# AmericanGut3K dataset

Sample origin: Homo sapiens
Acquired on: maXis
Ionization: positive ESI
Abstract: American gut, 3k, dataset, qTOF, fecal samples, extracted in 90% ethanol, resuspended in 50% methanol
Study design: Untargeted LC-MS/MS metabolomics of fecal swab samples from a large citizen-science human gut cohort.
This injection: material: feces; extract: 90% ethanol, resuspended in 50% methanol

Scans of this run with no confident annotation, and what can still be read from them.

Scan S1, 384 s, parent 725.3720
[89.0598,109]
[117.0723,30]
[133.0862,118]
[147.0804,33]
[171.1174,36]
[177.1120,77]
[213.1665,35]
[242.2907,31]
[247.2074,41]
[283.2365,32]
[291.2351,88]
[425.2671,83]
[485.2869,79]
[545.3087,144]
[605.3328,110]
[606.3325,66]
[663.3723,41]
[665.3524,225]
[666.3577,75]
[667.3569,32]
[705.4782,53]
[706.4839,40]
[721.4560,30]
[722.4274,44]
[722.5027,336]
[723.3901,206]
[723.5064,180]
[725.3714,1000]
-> Ion formula probably C35H58NaO14+. This scan alone may not settle the call.

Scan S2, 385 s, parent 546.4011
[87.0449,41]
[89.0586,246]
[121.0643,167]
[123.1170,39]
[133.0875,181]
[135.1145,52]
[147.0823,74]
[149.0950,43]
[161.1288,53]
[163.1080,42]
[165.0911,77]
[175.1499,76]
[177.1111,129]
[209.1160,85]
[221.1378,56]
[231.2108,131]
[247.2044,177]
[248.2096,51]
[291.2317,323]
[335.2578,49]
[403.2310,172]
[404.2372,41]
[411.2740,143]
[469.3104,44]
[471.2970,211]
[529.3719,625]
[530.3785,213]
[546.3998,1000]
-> [M+NH4]+ of C29H52O8; a weak lead is CCCCCCCCCc1ccc(OCCOCCOCCOCCOCCOCCOCCO)cc1 or something close to it. Confidence 0.52.
Chance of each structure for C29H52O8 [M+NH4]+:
- CCCCCCC(C)(C)c1ccc(OCCOCCOCCOCCOCCOCCOCCO)cc1, p=21%
- CCCCCCCCCc1ccc(OCCOCCOCCOCCOCCOCCOCCO)cc1, p=12%
- not listed, p=67%
Fragment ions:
- 546.3998 = precursor
- 529.3719 = C29H53O8+ (NH3 lost)
- 403.2310 = C20H35O8+
- 291.2317 = C19H31O2+
- 247.2044 = C17H27O+
- 231.2108 = C17H27+
- 209.1160 = C12H17O3+
- 165.0911 = C10H13O2+
- 123.1170 = C9H15+
- 121.0643 = C8H9O+
- 87.0449 = C4H7O2+

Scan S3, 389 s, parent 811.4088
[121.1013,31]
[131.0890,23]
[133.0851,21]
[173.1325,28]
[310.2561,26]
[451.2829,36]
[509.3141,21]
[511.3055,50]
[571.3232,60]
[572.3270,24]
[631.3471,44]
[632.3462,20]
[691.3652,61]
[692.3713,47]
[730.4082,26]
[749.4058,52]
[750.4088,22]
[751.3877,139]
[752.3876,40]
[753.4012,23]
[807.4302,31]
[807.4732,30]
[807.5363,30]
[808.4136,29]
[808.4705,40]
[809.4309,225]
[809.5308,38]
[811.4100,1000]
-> Ion formula probably C39H64NaO16+. This scan alone may not settle the call. Confidence 0.81.
Fragment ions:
- 811.4100 = precursor
- 751.3877 = C37H60NaO14+ (C2H4O2 lost)
- 749.4058 = C38H62NaO13+ (CH2O3 lost)
- 692.3713 = C35H57NaO12+•
- 631.3471 = C33H52NaO10+
- 571.3232 = C31H48NaO8+
- 511.3055 = C29H44NaO6+
- 509.3141 = C28H45O8+
- 451.2829 = C27H40NaO4+
- 173.1325 = C13H17+
- 121.1013 = C9H13+

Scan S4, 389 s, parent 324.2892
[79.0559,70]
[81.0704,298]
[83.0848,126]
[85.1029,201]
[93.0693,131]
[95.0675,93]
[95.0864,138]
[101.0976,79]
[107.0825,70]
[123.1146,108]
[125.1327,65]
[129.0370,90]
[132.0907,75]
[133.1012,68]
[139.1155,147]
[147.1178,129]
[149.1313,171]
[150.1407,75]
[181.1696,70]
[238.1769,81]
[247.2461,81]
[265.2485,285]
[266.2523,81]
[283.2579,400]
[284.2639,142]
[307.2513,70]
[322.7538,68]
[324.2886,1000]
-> Ion formula probably C20H38NO2+.

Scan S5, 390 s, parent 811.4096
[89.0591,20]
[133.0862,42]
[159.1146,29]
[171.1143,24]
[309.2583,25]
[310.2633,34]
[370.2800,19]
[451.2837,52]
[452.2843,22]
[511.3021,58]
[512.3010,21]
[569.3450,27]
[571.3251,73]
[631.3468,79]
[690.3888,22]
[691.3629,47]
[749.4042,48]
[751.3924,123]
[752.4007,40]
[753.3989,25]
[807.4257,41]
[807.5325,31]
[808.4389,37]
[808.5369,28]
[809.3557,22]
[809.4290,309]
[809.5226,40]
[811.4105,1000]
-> Ion formula probably C39H64NaO16+. This scan alone may not settle the call. Confidence 0.81.
Fragment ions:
- 811.4105 = precursor
- 752.4007 = C39H60O14+•
- 749.4042 = C38H62NaO13+ (CH2O3 lost)
- 691.3629 = C35H56NaO12+
- 631.3468 = C33H52NaO10+
- 571.3251 = C31H48NaO8+
- 569.3450 = C32H50NaO7+
- 511.3021 = C29H44NaO6+
- 451.2837 = C27H40NaO4+
- 309.2583 = C23H33+
- 89.0591 = C4H9O2+

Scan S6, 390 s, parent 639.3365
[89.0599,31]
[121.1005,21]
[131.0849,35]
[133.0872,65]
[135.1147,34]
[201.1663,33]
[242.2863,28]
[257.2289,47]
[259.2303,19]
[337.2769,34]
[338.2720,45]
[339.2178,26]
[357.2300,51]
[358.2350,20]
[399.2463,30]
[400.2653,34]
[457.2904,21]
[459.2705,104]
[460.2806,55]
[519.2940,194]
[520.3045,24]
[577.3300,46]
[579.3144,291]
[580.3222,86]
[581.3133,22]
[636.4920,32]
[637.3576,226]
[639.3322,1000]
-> Ion formula probably C31H52NaO12+. This scan alone may not settle the call. Confidence 0.79.
Fragment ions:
- 639.3322 = precursor
- 579.3144 = C29H48NaO10+ (C2H4O2 lost)
- 460.2806 = C25H41NaO6+•
- 459.2705 = C25H40NaO6+
- 457.2904 = C26H42NaO5+
- 339.2178 = C19H31O5+
- 131.0849 = C10H11+
- 121.1005 = C9H13+
- 89.0599 = C4H9O2+

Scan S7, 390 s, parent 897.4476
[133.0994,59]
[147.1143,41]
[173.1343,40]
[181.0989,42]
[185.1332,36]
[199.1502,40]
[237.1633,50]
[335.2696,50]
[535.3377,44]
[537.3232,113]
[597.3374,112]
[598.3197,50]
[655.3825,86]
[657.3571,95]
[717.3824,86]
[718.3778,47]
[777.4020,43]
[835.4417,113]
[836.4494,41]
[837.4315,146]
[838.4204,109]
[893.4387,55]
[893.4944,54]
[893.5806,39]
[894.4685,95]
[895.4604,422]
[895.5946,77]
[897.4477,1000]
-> Ion formula probably C43H70NaO18+. This scan alone may not settle the call. Confidence 0.71.
Fragment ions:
- 897.4477 = precursor
- 837.4315 = C43H65O16+ (H5NaO2 lost)
- 835.4417 = C42H68NaO15+ (CH2O3 lost)
- 717.3824 = C37H58NaO12+
- 657.3571 = C35H54NaO10+
- 655.3825 = C36H56NaO9+
- 597.3374 = C33H50NaO8+
- 537.3232 = C24H50NaO11+
- 535.3377 = C32H48NaO5+
- 237.1633 = C18H21+
- 185.1332 = C14H17+

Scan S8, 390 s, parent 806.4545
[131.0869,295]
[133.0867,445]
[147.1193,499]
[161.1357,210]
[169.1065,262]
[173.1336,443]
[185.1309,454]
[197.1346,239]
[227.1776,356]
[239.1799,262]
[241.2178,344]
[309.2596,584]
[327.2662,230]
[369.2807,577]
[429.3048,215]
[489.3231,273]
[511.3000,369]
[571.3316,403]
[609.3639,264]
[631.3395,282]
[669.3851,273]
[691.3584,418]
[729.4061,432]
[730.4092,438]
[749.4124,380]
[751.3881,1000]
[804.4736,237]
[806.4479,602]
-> Ion formula probably C39H68NO16+. This scan alone may not settle the call. Confidence 0.78.
Fragment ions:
- 806.4479 = precursor
- 730.4092 = C37H62O14+•
- 729.4061 = C37H61O14+ (C2H7NO2 lost)
- 669.3851 = C35H57O12+
- 609.3639 = C33H53O10+
- 571.3316 = C26H51O13+
- 489.3231 = C29H45O6+
- 429.3048 = C30H39NO+•
- 369.2807 = C25H37O2+
- 309.2596 = C23H33+
- 241.2178 = C15H29O2+
- 239.1799 = C18H23+
- 173.1336 = C13H17+

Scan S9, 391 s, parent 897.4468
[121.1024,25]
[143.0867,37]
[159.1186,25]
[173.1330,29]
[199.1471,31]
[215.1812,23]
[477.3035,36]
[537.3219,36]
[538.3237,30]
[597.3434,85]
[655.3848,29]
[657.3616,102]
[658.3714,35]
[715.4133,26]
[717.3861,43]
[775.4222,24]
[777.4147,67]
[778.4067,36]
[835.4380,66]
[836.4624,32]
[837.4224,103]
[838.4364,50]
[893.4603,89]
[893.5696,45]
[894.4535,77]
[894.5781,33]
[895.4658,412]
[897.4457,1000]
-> Ion formula probably C43H70NaO18+. This scan alone may not settle the call.

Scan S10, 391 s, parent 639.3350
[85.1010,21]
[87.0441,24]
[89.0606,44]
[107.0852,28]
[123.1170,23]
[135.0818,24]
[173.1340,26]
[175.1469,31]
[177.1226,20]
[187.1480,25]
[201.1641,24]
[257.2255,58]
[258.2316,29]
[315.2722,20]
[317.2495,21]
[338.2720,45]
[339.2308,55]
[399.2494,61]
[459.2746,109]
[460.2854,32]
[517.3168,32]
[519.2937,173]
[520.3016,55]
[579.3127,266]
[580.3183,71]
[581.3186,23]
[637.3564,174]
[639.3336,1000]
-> Ion formula probably C31H52NaO12+. This scan alone may not settle the call. Confidence 0.79.
Fragment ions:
- 639.3336 = precursor
- 579.3127 = C29H48NaO10+ (C2H4O2 lost)
- 459.2746 = C25H40NaO6+
- 399.2494 = C23H36NaO4+
- 317.2495 = C21H33O2+
- 201.1641 = C15H21+
- 187.1480 = C14H19+
- 123.1170 = C9H15+
- 107.0852 = C8H11+
- 89.0606 = C4H9O2+
- 87.0441 = C4H7O2+
- 85.1010 = C6H13+

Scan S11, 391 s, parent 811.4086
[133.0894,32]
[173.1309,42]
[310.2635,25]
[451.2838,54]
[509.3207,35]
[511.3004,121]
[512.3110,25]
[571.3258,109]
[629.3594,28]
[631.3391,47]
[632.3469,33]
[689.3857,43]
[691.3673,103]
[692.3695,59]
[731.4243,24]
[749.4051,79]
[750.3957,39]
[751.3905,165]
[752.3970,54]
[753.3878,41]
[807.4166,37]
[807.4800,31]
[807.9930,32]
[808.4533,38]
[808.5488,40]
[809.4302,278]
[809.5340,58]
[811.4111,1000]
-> Ion formula probably C39H64NaO16+. This scan alone may not settle the call. Confidence 0.81.
Fragment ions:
- 811.4111 = precursor
- 749.4051 = C38H62NaO13+ (CH2O3 lost)
- 731.4243 = C37H63O14+ (C2HNaO2 lost)
- 571.3258 = C31H48NaO8+
- 511.3004 = C29H44NaO6+
- 509.3207 = C30H46NaO5+
- 451.2838 = C27H40NaO4+

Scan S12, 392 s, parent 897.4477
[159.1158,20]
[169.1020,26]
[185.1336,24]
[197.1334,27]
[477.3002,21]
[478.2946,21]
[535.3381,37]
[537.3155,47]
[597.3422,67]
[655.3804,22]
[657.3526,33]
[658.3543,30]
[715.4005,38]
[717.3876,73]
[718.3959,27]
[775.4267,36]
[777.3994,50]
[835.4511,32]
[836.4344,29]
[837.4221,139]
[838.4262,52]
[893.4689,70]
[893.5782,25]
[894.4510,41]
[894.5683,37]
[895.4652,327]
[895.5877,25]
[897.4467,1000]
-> Ion formula probably C43H70NaO18+. This scan alone may not settle the call.

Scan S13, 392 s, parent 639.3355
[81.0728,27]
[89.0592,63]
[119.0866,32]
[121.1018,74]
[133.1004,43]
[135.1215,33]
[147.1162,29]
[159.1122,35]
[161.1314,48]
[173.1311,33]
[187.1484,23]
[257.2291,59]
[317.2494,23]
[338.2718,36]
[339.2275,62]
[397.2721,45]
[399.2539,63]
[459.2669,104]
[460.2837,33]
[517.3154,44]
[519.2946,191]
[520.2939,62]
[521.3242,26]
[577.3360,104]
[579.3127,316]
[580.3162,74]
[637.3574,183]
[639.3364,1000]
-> Ion formula probably C31H52NaO12+. Confidence 0.64.
Fragment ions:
- 639.3364 = precursor
- 579.3127 = C29H48NaO10+ (C2H4O2 lost)
- 577.3360 = C30H50NaO9+ (CH2O3 lost)
- 397.2721 = C24H38NaO3+
- 339.2275 = C21H32NaO2+
- 317.2494 = C21H33O2+
- 187.1484 = C14H19+
- 147.1162 = C11H15+
- 121.1018 = C9H13+
- 119.0866 = C9H11+
- 89.0592 = C4H9O2+

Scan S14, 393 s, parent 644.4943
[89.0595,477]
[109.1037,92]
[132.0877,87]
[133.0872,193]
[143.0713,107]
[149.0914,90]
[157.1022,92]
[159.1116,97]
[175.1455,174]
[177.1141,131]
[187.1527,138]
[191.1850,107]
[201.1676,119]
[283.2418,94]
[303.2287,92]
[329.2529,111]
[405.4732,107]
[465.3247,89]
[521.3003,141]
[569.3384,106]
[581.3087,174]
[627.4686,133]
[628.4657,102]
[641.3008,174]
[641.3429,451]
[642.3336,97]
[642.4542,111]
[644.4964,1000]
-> Ion formula probably C32H70NO11+.

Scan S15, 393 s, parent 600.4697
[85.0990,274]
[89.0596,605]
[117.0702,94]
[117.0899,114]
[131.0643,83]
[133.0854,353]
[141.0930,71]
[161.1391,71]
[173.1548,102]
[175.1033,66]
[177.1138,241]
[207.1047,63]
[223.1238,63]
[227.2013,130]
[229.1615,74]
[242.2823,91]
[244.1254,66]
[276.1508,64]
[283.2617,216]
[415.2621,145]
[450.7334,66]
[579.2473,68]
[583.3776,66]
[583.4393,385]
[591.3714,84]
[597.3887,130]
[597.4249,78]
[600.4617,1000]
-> Low-mass fragments fit 173.1548 C10H21O2+, 161.1391 C6H17N4O+, 117.0702 C9H9+, 89.0596 C4H9O2+. Commonly read as 89.0596 (polyethylene glycol unit), though other structures fit. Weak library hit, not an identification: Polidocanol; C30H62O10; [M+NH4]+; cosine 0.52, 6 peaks.

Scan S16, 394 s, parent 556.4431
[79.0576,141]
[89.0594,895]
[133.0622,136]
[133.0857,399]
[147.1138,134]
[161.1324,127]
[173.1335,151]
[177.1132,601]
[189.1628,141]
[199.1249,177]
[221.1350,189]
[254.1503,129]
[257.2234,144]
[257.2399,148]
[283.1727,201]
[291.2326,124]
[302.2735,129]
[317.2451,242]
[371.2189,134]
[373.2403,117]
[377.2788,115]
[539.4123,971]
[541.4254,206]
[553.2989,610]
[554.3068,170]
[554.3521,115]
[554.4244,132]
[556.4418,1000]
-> C28H62NO9+; most likely C28H58O9 as [M+NH4]+. No structure assigned.

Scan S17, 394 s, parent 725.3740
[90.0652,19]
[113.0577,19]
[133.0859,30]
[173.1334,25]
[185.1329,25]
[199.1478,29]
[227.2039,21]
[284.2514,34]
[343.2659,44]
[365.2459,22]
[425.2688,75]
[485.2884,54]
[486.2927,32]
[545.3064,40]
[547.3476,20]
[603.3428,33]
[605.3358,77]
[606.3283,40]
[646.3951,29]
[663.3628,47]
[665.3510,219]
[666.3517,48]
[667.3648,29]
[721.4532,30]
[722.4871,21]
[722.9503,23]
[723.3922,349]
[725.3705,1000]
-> Ion formula probably C35H58NaO14+. This scan alone may not settle the call. Confidence 0.80.
Fragment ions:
- 725.3705 = precursor
- 665.3510 = C33H54NaO12+ (C2H4O2 lost)
- 663.3628 = C32H55O14+ (C3H3Na lost)
- 606.3283 = C29H50O13+•
- 605.3358 = C33H49O10+
- 545.3064 = C29H46NaO8+
- 485.2884 = C27H42NaO6+
- 425.2688 = C25H38NaO4+
- 199.1478 = C15H19+
- 185.1329 = C14H17+
- 173.1334 = C13H17+
- 113.0577 = C4H10NaO2+

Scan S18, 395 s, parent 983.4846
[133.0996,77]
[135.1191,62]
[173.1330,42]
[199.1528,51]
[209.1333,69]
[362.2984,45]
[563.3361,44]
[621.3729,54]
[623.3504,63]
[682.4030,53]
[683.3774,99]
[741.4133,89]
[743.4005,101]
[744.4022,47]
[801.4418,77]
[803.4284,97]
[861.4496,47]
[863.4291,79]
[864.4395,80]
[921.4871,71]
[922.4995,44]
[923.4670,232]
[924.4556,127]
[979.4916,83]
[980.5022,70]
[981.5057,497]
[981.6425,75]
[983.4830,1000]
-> Ion formula probably C47H76NaO20+. This scan alone may not settle the call. Confidence 0.79.
Fragment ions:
- 983.4830 = precursor
- 921.4871 = C46H74NaO17+ (CH2O3 lost)
- 864.4395 = C41H68O19+•
- 741.4133 = C31H65O19+
- 683.3774 = C37H56NaO10+
- 682.4030 = C38H59NaO9+•
- 623.3504 = C26H55O16+
- 563.3361 = C33H48NaO6+
- 209.1333 = C16H17+
- 173.1330 = C13H17+

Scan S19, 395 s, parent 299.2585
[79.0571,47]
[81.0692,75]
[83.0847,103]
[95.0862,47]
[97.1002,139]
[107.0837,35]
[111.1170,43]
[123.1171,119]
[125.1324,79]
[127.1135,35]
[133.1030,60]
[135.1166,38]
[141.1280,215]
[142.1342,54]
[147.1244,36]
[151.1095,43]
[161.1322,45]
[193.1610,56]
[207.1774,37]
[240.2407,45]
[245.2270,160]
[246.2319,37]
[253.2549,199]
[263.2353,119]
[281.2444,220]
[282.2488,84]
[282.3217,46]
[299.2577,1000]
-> Ion formula C18H35O3+; adduct and structure open. This scan alone may not settle the call.
